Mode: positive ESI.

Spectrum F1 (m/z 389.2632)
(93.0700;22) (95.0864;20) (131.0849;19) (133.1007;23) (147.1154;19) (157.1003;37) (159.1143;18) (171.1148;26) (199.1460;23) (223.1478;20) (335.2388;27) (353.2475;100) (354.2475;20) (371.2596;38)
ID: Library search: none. No confident formula. By mass alone: 93.0700 C7H9+. Elutes at 4.7 min.

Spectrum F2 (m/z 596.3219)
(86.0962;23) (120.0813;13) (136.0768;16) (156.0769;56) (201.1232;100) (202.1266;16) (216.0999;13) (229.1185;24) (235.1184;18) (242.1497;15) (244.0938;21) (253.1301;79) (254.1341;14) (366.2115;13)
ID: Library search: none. No confident formula. By mass alone: 156.0769 C6H10N3O2+, 120.0813 C8H10N+, 86.0962 C5H12N+. Often a marker: 86.0962 (leucine or isoleucine immonium); isomers are possible. Elutes at 4.2 min.

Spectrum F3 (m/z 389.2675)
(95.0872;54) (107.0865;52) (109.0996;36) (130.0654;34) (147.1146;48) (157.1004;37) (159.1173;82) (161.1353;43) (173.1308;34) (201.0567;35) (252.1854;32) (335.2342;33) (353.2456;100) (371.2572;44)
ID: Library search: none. No confident formula. Losses from the precursor: H2O to 371.2572, 2 H2O to 353.2456. By mass alone: 159.1173 C12H15+, 130.0654 C9H8N+. Often a marker: 130.0654 (indole methylene); isomers are possible. Elutes at 4.7 min.

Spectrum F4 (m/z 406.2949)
(133.1014;6) [C10H13+] (135.1171;4) [C10H15+] (145.1004;5) [C11H13+] (147.1167;6) [C11H15+] (157.1012;5) [C12H13+] (159.1169;9) [C12H15+] (211.1476;4) [C16H19+ (loss of C8H21NO4)] (335.2367;4) [C24H31O+ (loss of H9NO3)] (353.2478;13) [C24H33O2+ (loss of 2 H2O + NH3)] (370.2734;13) (371.2606;5) (388.2847;81) [C24H38NO3+ (loss of H2O)] (389.2880;20) (406.2957;100) [C24H40NO4+ precursor]
ID: Ion C24H40NO4+, likely [M+H]+ of C24H39NO4; structure open. Class: Steroids and steroid derivatives. (p = 0.78). Elutes at 4.6 min.
Ranked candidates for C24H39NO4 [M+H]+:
- CC(CCC(=O)O)C1CCC2C3C(=NO)CC4CC(O)CCC4(C)C3CCC12C: 13%
- CC(CCC(=O)O)C1CCC2C3NC(=O)CC4CC(O)CCC4(C)C3CCC12C: 10%
- CC(CCC(=O)O)C1CCC2C3CCC4CC(O)CCC4(C)C3CC(=O)NC12C: 6%
- CC(CCC(=O)O)C1CCC2C3C(N)C(=O)C4CC(O)CCC4(C)C3CCC12C (in silico): 6%
- CC(CCC(=O)O)C1CCC2C1(C)CCC1C3(C)CCC(O)CC3CC(=O)C12N: 4%
- not listed: 61%

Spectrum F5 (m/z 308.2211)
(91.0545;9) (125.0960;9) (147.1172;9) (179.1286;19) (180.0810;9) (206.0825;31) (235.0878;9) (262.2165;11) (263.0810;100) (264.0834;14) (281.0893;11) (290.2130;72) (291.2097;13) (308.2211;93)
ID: Ion C18H30NO3+, likely [M+H]+ of C18H29NO3; structure open. Elutes at 4.7 min.

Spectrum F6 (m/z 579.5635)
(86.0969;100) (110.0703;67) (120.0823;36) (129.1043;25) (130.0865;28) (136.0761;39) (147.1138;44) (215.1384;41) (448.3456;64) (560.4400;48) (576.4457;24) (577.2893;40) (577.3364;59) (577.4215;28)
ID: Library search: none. No confident formula. By mass alone: 136.0761 C8H10NO+, 130.0865 C6H12NO2+, 86.0969 C5H12N+. Often a marker: 136.0761 (tyrosine immonium), 86.0969 (leucine or isoleucine immonium); isomers are possible. Elutes at 4.6 min.

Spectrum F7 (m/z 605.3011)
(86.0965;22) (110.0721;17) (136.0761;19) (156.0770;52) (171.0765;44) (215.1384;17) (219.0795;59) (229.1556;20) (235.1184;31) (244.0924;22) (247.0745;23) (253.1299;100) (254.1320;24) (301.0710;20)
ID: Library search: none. No confident formula. By mass alone: 171.0765 C7H11N2O3+, 156.0770 C6H10N3O2+, 136.0761 C8H10NO+, 86.0965 C5H12N+. Often a marker: 136.0761 (tyrosine immonium), 86.0965 (leucine or isoleucine immonium); isomers are possible. Elutes at 4.2 min.

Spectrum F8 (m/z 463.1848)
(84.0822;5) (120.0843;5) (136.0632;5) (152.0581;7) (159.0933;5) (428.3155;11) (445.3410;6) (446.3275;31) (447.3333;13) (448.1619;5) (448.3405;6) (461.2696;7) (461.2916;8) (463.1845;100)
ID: Tentative composition C24H28N2NaO6+. This scan alone may not settle the call. Elutes at 4.6 min.

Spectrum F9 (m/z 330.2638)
(95.0861;13) [C7H11+] (97.1014;15) [C7H13+] (107.0481;15) (126.1280;10) [C8H16N+] (140.1075;72) [C8H14NO+ (loss of C10H22O3)] (144.1384;100) [C8H18NO+ (loss of C10H18O3)] (158.1182;90) [C8H16NO2+ (loss of C10H20O2)] (172.1330;8) [C9H18NO2+ (loss of C9H18O2)] (221.0974;11) (225.0897;16) (249.0911;19) (267.1019;20) (277.0839;12) (295.0957;9)
ID: Ion C18H36NO4+, likely [M+H]+ of C18H35NO4; structure open. (p = 0.77). Elutes at 4.3 min.

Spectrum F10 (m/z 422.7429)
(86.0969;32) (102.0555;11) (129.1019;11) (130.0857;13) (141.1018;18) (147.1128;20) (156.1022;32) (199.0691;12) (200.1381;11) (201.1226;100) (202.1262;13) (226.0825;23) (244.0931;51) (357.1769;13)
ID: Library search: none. No confident formula. By mass alone: 156.1022 C8H14NO2+, 147.1128 C6H15N2O2+, 102.0555 C4H8NO2+, 86.0969 C5H12N+. Often a marker: 86.0969 (leucine or isoleucine immonium); isomers are possible. Elutes at 3.9 min.

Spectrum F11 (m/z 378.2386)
(72.0818;11) [C4H10N+] (84.0822;6) (86.0977;15) (107.0500;5) [C7H7O+] (107.0858;6) [C8H11+] (110.0710;7) [C5H8N3+] (120.0806;100) [C8H10N+] (121.0840;13) (133.0635;5) (159.0922;5) [C10H11N2+] (180.1019;5) [C10H14NO2+ (loss of C10H18N2O2)] (219.1501;14) [C13H19N2O+ (loss of C7H13NO3)] (229.1559;8) [C11H21N2O3+ (loss of C9H11NO)] (376.2245;9)
ID: Ion C20H32N3O4+, likely [M+H]+ of C20H31N3O4; structure open. (p = 0.94). Elutes at 4.1 min.
Ranked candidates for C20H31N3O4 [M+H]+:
- Phe-Val-Ile, CCC(C)C(NC(=O)C(NC(=O)C(N)Cc1ccccc1)C(C)C)C(=O)O: 5%
- Phe-Leu-Val, CC(C)CC(NC(=O)C(N)Cc1ccccc1)C(=O)NC(C(=O)O)C(C)C: 5%
- Phe-Ile-Val, CCC(C)C(NC(=O)C(N)Cc1ccccc1)C(=O)NC(C(=O)O)C(C)C: 4%
- not listed: 86%

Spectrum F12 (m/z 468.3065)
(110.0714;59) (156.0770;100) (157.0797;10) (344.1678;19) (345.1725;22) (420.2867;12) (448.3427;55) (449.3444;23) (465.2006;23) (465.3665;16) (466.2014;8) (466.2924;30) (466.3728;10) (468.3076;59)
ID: Tentative composition C24H42N3O6+. This scan alone may not settle the call. Elutes at 4.4 min.

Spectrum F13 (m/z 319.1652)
(106.0660;7) [C7H8N+] (107.0504;4) (108.0809;4) [C7H10N+] (124.0770;5) (134.0597;29) [C8H8NO+ (loss of C9H15NO3)] (135.0655;8) (148.0759;100) [C9H10NO+ (loss of C8H13NO3)] (149.0823;8) (166.0864;67) [C9H12NO2+ (loss of C8H11NO2)] (176.0708;22) [C10H10NO2+ (loss of C7H13NO2)] (194.0814;70) [C10H12NO3+ (loss of C7H11NO)] (195.0856;9) (231.1492;6) [C14H19N2O+ (loss of C3H4O3)] (259.1456;9)
ID: Ion C17H23N2O4+, likely [M+H]+ of C17H22N2O4; structure open. (p = 0.87). Elutes at 4.4 min.

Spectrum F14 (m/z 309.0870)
(108.0453;4) [C6H6NO+] (156.0766;10) (205.0760;5) [C14H9N2+ (loss of C3H4O4)] (206.0843;19) [C14H10N2+•] (207.0909;8) (235.0842;6) (263.0816;100) [C16H11N2O2+ (loss of CH2O2)] (264.0848;16) (281.0923;10) [C16H13N2O3+ (loss of CO)] (309.0889;5) [C17H13N2O4+ precursor]
ID: [M+H]+ of C17H12N2O4, probably Flazin, O=C(O)c1cc2c([nH]c3ccccc32)c(-c2ccc(CO)o2)n1. Class: Harmala alkaloids. (p = 0.81). Elutes at 4.6 min.
Ranked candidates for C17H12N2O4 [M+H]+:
- Flazin, O=C(O)c1cc2c([nH]c3ccccc32)c(-c2ccc(CO)o2)n1: 81%
- not listed: 19%

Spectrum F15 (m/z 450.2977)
(95.0615;4) [C5H7N2+] (110.0714;44) [C5H8N3+] (112.0867;3) [C5H10N3+] (136.0623;12) [C7H8N2O+•] (156.0765;36) [C6H10N3O2+] (369.0620;10) (387.0732;6) (404.2897;30) (405.2934;6) (406.3057;7) (432.3470;6) (447.2729;4) (448.2763;4) (450.2969;100) [C24H40N3O5+ precursor]
ID: Ion C24H40N3O5+, likely [M+H]+ of C24H39N3O5; structure open. Class: Carboxylic acids and derivatives. (p = 0.78). Elutes at 4.7 min.

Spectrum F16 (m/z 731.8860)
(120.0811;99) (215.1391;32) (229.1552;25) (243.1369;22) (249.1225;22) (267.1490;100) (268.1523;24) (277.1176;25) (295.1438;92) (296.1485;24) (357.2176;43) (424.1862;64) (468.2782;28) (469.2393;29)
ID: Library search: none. No confident formula. By mass alone: 120.0811 C8H10N+. Often a marker: 120.0811 (phenylalanine immonium); isomers are possible. Elutes at 4.2 min.

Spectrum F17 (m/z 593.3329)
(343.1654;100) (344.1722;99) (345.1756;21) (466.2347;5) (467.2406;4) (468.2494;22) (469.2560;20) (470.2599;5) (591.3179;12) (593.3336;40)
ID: Ion C33H45N4O6+, likely [M+H]+ of C33H44N4O6; structure open. Elutes at 4.6 min.

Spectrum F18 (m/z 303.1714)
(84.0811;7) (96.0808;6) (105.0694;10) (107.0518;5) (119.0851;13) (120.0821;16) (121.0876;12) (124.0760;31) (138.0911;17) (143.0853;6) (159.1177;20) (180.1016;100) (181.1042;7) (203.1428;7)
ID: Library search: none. No confident formula. By mass alone: 143.0853 C11H11+, 138.0911 C8H12NO+, 124.0760 C7H10NO+, 96.0808 C6H10N+, 84.0811 C5H10N+. Elutes at 4.0 min.

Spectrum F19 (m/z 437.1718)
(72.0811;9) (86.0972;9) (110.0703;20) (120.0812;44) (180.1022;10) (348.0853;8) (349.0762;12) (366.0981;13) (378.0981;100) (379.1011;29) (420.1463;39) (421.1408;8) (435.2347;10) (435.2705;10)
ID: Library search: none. Ranked ion formulas (unconfirmed): C22H27ClN4NaO2+, score 0.25; C19H30N2NaO6S+, score 0.17. Losses from the precursor: NH3 to 420.1463, C3H9N to 378.0981. By mass alone: 120.0812 C8H10N+, 72.0811 C4H10N+. Often a marker: 120.0812 (phenylalanine immonium); isomers are possible. Elutes at 4.3 min.

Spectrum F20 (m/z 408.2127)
(86.0978;57) (102.0563;20) (120.0806;100) [C8H10N+] (136.0757;44) [C8H10NO+] (166.0873;38) [C9H12NO2+] (197.1280;18) [C10H17N2O2+] (215.1393;49) [C10H19N2O3+ (loss of C10H11NO3)] (216.1384;23) [C14H18NO+ (loss of C6H12N2O5)] (231.1105;22) (249.1226;14) (263.1741;12) (277.1133;24) (326.2141;14) (406.2276;13)
ID: [M+H]+ of C20H29N3O6; a weak lead is Glu-Leu-Phe, CC(C)CC(NC(=O)C(N)CCC(=O)O)C(=O)NC(Cc1ccccc1)C(=O)O or something close to it. Class: Polypeptides. (p = 0.57). Elutes at 3.9 min.
Ranked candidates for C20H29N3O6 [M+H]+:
- Glu-Leu-Phe, CC(C)CC(NC(=O)C(N)CCC(=O)O)C(=O)NC(Cc1ccccc1)C(=O)O: 57%
- Glu-Ile-Phe, CCC(C)C(NC(=O)C(N)CCC(=O)O)C(=O)NC(Cc1ccccc1)C(=O)O: 9%
- not listed: 34%

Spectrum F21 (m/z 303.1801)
(105.0705;10) [C8H9+ (loss of C7H18O6)] (107.0853;8) [C8H11+ (loss of C7H16O6)] (115.0752;15) [C6H11O2+ (loss of C9H16O4)] (119.0857;47) [C9H11+ (loss of C6H16O6)] (121.1016;11) [C9H13+ (loss of C6H14O6)] (133.1005;7) [C10H13+ (loss of C5H14O6)] (143.0856;9) [C11H11+ (loss of C4H16O6)] (147.0808;8) [C10H11O+ (loss of C5H16O5)] (159.1173;100) [C12H15+ (loss of C3H12O6)] (160.1209;9) (161.0966;17) [C11H13O+ (loss of C4H14O5)] (161.1324;19) [C12H17+ (loss of C3H10O6)] (175.1482;8) [C13H19+ (loss of C2H8O6)] (203.1432;32) [C14H19O+ (loss of CH8O5)]
ID: Tentative composition C15H27O6+. (p = 0.75). Elutes at 3.9 min.

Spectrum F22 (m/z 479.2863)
(86.0970;48) [C5H12N+] (110.0705;14) [C5H8N3+] (120.0811;100) [C8H10N+] (130.0659;8) [C9H8N+] (156.0768;25) [C6H10N3O2+] (217.1016;9) [C17H13+] (219.1333;13) (233.1647;81) [C14H21N2O+] (234.1252;16) [C14H18O3+•] (234.1674;18) (235.1206;10) [C13H17NO3+•] (253.1309;17) [C13H19NO4+•] (261.1589;37) (477.2528;8)
ID: Tentative composition C24H39N4O6+. (p = 0.66). Elutes at 3.9 min.

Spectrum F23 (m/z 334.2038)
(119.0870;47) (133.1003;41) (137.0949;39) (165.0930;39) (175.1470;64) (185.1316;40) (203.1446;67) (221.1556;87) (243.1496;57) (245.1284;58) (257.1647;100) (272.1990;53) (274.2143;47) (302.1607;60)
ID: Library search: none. No confident formula. Elutes at 4.8 min.

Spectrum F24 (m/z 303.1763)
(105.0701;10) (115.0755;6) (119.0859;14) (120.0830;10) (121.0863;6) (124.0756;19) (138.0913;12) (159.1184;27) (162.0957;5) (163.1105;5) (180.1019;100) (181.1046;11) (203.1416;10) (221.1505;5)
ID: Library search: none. No confident formula. By mass alone: 121.0863 C5H13O3+, 119.0859 C9H11+, 105.0701 C8H9+. Elutes at 4.0 min.

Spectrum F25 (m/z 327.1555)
(114.0662;50) (122.0615;16) (138.0549;13) [C7H8NO2+ (loss of C8H15NO4)] (166.0506;26) [C8H8NO3+ (loss of C7H15NO3)] (178.1229;18) [C11H16NO+ (loss of C4H7NO5)] (194.1174;13) [C11H16NO2+ (loss of C4H7NO4)] (222.1125;88) [C12H16NO3+ (loss of C3H7NO3)] (224.1285;19) [C12H18NO3+ (loss of C3H5NO3)] (249.1243;20) [C13H17N2O3+ (loss of C2H6O3)] (250.1084;100) [C13H16NO4+ (loss of C2H7NO2)] (264.1234;38) [C14H18NO4+ (loss of CH5NO2)] (274.1067;58) (292.1160;37) (310.2155;21)
ID: Ion C15H23N2O6+, likely [M+H]+ of C15H22N2O6; structure open. (p = 0.71). Elutes at 3.9 min.

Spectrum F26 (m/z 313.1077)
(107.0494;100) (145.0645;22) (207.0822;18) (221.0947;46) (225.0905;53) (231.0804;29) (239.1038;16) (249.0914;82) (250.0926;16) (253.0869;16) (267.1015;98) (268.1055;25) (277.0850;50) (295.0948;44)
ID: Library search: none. No confident formula. Losses from the precursor: CH2O2 to 267.1015, C2H4O2 to 253.0869, CH2O2 + H2O to 249.0914. By mass alone: 107.0494 C7H7O+. Elutes at 4.3 min.

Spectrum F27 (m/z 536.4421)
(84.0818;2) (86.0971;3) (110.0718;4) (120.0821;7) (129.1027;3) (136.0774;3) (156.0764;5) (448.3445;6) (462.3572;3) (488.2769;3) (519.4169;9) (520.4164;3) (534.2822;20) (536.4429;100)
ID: Tentative composition C31H58N3O4+. Elutes at 4.2 min.

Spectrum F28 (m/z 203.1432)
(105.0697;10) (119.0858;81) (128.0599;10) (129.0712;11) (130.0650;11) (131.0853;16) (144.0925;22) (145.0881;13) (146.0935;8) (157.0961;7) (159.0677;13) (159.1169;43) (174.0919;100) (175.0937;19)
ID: Tentative composition C14H19O+. The call may need more than this one scan. Elutes at 4.0 min.

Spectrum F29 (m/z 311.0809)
(92.0500;23) [C6H6N+ (piece *c1ccc(N)cc1)] (108.0448;42) [C6H6NO+] (141.0539;4) (154.0613;13) [C6H8N3O2+ (piece *Nc1cc(OC)nc(OC)n1)] (155.0692;8) (156.0116;43) [C6H6NO2S+ (piece *S(=O)(=O)c1ccc(N)cc1)] (156.0771;100) [C6H10N3O2+ (piece *Nc1cc(OC)nc(OC)n1)] (157.0797;6) (173.0582;7) (218.0231;9) [C6H8N3O4S+ (piece *S(=O)(=O)Nc1cc(OC)nc(OC)n1)] (230.0799;5) (245.1035;12) [C12H13N4O2+ (loss of H2O2S)] (311.0810;18) [C12H15N4O4S+ precursor]
ID: [M+H]+ of C12H14N4O4S, probably Sulfadimethoxine, COc1cc(NS(=O)(=O)c2ccc(N)cc2)nc(OC)n1. Class: Benzene and substituted derivatives. (p = 0.79). Elutes at 4.5 min.
Ranked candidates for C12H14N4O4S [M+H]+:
- Sulfadimethoxine, COc1cc(NS(=O)(=O)c2ccc(N)cc2)nc(OC)n1: 79%
- sulphamoprine, COc1cc(OC)nc(NS(=O)(=O)c2ccc(N)cc2)n1: 9%
- Sulfadoxine, COc1ncnc(NS(=O)(=O)c2ccc(N)cc2)c1OC: 5%
- not listed: 7%

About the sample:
Organism: Mus musculus
Mass spectrometer: maXis
Preparation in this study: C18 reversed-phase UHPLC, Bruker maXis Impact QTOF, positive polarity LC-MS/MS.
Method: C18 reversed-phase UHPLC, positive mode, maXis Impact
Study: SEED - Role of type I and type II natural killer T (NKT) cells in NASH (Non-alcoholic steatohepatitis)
